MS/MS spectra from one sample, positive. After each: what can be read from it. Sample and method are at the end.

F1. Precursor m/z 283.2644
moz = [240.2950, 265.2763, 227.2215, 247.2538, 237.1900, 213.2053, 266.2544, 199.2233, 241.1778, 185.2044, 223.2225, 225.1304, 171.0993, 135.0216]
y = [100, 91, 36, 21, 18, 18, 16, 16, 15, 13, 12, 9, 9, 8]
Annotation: Ion formula probably C18H35O2+. A better scan would help confirm this. Some main peaks are unassigned, so the spectrum may be mixed. Retention 618 s.

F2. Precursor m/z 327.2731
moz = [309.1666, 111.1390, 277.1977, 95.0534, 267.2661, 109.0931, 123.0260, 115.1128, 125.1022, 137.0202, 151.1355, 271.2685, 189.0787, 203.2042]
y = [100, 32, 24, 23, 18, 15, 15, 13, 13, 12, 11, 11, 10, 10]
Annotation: Fragments with one fitting formula: 115.1128 C7H15O+. No confident formula. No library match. Retention 620 s.

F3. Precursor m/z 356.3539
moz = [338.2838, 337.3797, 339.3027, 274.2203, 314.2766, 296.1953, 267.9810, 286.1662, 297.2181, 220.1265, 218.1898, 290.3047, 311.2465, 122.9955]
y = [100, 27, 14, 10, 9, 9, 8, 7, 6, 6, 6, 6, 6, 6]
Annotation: Ion formula probably C22H46NO2+. Some main peaks are unassigned, so the spectrum may be mixed. Retention 620 s.

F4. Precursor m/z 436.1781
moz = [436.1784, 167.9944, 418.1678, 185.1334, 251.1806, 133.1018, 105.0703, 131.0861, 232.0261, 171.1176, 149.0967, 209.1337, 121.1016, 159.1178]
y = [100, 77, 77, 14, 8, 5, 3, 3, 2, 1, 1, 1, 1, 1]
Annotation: Neutral losses: H2O to 418.1678. Fragments with one fitting formula: 133.1018 C10H13+. No confident formula. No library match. Retention 623 s.

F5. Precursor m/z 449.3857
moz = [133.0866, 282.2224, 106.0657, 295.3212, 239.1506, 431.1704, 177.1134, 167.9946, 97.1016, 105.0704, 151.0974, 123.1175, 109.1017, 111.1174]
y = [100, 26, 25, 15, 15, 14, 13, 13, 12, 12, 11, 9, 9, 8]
label = ["", "", "", "", "C10H23O6+", "", "", "", "C7H13+", "C8H9+", "C6H15O4+", "C9H15+", "C8H13+", "C8H15+"]
Annotation: Ion formula probably C25H53O6+. Another ion of the same compound would help confirm this. Retention 623 s.

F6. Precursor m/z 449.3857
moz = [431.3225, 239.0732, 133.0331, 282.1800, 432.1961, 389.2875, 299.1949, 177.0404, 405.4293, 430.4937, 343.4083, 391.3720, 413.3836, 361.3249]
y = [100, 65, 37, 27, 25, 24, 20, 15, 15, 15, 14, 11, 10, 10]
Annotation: Ion formula probably C25H53O6+. A better scan would help confirm this. Some main peaks are unassigned, so the spectrum may be mixed. Retention 624 s.

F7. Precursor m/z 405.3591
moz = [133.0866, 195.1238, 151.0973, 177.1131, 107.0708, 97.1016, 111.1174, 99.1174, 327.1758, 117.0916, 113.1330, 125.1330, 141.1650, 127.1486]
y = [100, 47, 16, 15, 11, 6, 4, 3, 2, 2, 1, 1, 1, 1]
label = ["", "C8H19O5+", "C6H15O4+", "", "C4H11O3+", "C7H13+", "", "", "", "", "", "", "", ""]
Annotation: Likely formula C23H48O5 ([M+H]+, ion C23H49O5+). Retention 628 s.
Ranked candidates for C23H48O5 [M+H]+: 2-[2-[2-(2-pentadecoxyethoxy)ethoxy]ethoxy]ethanol, CCCCCCCCCCCCCCCOCCOCCOCCOCCO 0.30 | other 0.70

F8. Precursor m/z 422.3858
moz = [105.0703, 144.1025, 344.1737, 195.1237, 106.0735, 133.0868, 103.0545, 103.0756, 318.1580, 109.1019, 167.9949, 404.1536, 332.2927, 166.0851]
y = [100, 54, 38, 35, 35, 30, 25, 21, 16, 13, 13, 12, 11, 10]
label = ["C8H9+", "", "", "C8H19O5+", "", "", "C8H7+", "C5H11O2+", "", "C8H13+", "", "", "", ""]
Annotation: Ion formula probably C23H52NO5+. A better scan would help confirm this. Retention 628 s.

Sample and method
Sample origin: Homo sapiens
Acquired on: LTQ Orbitrap Velos
Study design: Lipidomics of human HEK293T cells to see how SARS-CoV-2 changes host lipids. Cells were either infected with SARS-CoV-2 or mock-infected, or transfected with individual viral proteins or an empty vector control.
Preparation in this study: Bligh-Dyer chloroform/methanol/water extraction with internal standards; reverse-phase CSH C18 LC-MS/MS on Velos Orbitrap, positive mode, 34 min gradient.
Treatment: SARS-CoV-2 infection (USA-WA1/2020)
Material: cells
Strain: HEK293T-ACE2
Time: 24 h
Title: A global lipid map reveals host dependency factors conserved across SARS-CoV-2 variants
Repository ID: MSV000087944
